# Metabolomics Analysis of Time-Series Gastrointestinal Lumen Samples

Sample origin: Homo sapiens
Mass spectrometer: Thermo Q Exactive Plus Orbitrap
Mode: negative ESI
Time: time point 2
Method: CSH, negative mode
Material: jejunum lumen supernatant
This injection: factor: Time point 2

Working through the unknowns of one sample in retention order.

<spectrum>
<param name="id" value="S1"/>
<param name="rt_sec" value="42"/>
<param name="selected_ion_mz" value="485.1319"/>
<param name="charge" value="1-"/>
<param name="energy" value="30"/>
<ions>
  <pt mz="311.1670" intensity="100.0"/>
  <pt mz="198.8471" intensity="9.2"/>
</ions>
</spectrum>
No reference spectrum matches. Candidate ion formulas, none certain: C22H29O8S2- (score 0.21, explains 62%).

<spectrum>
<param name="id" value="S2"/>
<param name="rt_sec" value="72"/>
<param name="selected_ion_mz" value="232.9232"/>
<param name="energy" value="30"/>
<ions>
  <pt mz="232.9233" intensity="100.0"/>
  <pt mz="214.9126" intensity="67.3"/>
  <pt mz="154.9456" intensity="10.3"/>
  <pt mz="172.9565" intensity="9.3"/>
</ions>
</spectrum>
Likely inorganic or metal-containing ion. A better scan would help confirm this.

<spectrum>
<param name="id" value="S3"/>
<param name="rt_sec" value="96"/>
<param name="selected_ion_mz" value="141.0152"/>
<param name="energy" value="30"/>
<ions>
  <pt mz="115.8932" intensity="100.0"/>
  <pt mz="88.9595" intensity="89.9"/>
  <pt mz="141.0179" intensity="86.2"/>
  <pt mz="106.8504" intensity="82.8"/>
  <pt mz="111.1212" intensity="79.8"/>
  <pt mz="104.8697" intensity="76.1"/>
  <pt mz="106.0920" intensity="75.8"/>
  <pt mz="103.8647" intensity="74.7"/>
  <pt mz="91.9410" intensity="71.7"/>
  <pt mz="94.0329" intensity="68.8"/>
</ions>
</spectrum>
Likely inorganic or metal-containing ion.

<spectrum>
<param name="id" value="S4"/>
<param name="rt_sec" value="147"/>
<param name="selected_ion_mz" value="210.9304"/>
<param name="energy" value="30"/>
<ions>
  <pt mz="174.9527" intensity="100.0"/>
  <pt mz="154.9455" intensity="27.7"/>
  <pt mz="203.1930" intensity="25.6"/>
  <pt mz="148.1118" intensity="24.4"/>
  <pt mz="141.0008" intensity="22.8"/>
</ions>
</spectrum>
Likely inorganic or metal-containing ion.

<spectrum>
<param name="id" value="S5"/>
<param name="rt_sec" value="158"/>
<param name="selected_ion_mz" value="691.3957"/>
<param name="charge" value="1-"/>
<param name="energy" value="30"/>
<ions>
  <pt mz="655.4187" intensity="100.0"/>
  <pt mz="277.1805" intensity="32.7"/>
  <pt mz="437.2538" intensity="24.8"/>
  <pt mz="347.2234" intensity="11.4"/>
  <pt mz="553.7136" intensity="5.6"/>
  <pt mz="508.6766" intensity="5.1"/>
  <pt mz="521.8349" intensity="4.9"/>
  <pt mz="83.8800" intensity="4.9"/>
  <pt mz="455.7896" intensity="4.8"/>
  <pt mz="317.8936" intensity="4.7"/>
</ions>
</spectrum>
Ion C39H60ClO8-, likely [M+Cl]- of C39H60O8; structure open.
Annotated peaks: 655.4187: C39H59O8- loss of HCl | 437.2538: C24H37O7- | 277.1805: C17H25O3-
Chance of each structure for C39H60O8 [M+Cl]-: CC(C)(C)c1cc(CCC(=O)OCC(CO)(CO)COC(=O)CCc2cc(C(C)(C)C)c(O)c(C(C)(C)C)c2)cc(C(C)(C)C)c1O 0.50 | CC(C)(C)c1cc(CCC(=O)OCOCCCOCOC(=O)CCc2cc(C(C)(C)C)c(O)c(C(C)(C)C)c2)cc(C(C)(C)C)c1O 0.03 | CC(COCOC(=O)CCc1cc(C(C)(C)C)c(O)c(C(C)(C)C)c1)OCOC(=O)CCc1cc(C(C)(C)C)c(O)c(C(C)(C)C)c1 0.03 | not listed 0.44

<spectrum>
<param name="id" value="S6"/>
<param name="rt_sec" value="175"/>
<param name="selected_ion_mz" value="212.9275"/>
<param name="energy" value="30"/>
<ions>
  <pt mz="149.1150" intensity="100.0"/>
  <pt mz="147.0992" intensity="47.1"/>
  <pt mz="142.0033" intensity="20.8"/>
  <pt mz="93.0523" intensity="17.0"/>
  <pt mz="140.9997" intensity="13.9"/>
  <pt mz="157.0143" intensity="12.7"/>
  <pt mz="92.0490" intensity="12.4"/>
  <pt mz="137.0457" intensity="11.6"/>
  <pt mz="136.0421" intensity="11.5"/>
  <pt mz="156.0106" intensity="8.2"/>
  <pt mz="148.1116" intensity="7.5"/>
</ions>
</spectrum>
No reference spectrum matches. No formula scored well. The spectrum may be mixed.

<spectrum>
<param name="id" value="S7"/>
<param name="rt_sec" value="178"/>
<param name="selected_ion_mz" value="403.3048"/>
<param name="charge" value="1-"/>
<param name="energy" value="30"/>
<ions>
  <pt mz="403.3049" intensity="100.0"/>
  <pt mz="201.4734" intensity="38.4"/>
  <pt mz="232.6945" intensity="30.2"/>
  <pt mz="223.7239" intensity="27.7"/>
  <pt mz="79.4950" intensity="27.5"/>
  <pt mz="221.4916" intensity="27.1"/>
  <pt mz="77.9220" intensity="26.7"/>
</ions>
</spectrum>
Best ion formula, uncertain: C22H43O6-. A better scan would help confirm this. Some main peaks are unassigned, so the spectrum may be mixed.

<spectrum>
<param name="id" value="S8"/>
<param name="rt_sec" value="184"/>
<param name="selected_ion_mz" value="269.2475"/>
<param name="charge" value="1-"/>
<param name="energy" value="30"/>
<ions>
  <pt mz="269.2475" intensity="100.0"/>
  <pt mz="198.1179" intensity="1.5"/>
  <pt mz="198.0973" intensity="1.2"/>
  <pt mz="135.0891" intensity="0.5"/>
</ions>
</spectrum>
Best ion formula, uncertain: C17H33O2-. A better scan would help confirm this.

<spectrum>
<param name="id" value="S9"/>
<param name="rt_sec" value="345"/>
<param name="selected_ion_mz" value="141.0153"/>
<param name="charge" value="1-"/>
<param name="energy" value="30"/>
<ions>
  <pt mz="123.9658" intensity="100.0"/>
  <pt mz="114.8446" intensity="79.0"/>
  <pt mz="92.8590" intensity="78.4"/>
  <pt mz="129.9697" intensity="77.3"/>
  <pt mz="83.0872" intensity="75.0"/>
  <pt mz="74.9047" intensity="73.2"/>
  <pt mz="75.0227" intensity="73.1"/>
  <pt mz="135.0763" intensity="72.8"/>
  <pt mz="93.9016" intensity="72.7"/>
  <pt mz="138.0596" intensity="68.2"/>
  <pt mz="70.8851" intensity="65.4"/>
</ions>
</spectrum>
Likely inorganic or metal-containing ion.

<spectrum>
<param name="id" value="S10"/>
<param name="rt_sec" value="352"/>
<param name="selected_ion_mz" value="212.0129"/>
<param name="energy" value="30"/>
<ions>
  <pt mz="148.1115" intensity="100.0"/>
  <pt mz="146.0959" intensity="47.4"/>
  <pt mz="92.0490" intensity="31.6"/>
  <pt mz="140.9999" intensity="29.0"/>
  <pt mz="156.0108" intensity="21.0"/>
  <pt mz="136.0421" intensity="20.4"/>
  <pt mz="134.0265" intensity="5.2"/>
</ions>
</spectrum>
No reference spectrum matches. No formula scored well. The spectrum may be mixed.

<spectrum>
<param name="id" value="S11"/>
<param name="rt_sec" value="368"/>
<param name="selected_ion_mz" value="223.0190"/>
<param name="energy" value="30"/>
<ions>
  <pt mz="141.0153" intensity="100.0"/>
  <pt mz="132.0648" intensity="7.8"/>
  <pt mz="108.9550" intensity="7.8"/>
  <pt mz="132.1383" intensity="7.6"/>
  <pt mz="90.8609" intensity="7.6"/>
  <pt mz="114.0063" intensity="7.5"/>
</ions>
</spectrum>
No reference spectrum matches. No formula scored well.

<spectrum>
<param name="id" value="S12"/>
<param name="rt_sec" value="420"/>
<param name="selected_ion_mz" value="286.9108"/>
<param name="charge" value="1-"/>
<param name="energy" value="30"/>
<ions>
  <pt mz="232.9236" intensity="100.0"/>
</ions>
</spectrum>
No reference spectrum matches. Candidate ion formulas, none certain: C10H5BrClO3- (score 0.14, explains 60%).

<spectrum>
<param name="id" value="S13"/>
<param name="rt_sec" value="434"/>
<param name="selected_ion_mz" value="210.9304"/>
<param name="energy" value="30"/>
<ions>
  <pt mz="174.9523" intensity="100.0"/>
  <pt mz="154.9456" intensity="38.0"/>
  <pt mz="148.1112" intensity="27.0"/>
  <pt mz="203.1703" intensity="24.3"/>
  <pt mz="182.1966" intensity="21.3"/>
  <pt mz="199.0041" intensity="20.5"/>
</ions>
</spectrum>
Likely inorganic or metal-containing ion.

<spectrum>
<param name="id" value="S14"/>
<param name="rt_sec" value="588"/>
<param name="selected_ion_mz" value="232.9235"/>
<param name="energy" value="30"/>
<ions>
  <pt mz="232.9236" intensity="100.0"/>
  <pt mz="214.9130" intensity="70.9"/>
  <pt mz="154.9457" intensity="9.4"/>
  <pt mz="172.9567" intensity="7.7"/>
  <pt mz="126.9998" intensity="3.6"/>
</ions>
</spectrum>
Likely inorganic or metal-containing ion.

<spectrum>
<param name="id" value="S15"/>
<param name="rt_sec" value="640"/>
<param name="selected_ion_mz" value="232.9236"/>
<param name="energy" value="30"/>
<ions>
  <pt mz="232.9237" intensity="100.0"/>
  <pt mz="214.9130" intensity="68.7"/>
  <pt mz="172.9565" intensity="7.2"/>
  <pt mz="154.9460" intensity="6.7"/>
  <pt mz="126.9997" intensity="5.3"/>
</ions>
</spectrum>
Likely inorganic or metal-containing ion.

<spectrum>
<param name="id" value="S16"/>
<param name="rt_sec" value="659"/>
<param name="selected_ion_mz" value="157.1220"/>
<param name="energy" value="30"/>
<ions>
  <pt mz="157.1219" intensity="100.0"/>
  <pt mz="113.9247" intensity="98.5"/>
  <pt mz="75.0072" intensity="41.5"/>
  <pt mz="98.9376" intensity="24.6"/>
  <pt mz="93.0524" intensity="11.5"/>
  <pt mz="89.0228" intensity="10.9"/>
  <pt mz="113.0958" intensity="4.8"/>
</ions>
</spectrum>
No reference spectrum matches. No formula scored well.

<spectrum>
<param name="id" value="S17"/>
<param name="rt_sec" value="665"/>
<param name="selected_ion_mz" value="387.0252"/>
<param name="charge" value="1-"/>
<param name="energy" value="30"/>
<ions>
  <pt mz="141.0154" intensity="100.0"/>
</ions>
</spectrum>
Reads as salt cluster ion (C10H15O10Na4-).

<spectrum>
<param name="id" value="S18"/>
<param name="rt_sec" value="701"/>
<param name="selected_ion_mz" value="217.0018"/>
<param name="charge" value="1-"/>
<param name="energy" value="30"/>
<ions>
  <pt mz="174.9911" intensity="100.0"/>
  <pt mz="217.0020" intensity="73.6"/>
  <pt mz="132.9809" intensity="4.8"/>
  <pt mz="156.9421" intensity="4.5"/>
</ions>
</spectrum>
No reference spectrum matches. Candidate ion formulas, none certain: C6H6N2O5P- (score 0.09, explains 52%).

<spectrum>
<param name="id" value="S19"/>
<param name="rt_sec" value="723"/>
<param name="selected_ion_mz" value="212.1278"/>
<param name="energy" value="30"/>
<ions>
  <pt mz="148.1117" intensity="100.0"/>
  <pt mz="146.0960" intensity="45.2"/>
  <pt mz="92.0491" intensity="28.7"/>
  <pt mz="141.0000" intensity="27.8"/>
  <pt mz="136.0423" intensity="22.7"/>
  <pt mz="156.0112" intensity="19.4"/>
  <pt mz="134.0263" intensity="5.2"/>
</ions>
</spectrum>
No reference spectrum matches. No formula scored well. The spectrum may be mixed.

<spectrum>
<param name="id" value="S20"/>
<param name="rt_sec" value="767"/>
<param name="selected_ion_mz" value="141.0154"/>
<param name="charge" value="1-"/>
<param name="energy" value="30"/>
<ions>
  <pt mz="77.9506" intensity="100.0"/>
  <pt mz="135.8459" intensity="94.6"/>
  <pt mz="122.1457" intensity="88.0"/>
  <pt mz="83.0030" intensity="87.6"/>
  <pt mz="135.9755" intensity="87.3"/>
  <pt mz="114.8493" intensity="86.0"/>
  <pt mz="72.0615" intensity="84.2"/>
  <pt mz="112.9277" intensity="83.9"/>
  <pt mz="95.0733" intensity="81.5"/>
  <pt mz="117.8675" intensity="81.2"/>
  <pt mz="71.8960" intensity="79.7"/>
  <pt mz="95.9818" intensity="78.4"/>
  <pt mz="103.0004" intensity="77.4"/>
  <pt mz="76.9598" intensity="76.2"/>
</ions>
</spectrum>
Likely inorganic or metal-containing ion.

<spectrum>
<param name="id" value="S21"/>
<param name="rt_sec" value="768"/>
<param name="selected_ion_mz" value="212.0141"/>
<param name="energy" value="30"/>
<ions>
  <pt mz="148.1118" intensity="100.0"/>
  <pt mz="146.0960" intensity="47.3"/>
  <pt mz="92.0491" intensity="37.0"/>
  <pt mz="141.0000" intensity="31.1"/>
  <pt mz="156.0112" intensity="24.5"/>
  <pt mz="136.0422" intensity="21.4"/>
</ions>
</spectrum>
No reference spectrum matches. No formula scored well. The spectrum may be mixed.

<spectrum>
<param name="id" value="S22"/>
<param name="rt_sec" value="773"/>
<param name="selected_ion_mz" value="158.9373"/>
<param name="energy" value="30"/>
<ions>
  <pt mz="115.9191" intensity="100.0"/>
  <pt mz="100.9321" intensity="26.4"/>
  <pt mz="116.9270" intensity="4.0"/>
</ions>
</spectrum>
Likely inorganic or metal-containing ion. The spectrum may be mixed.
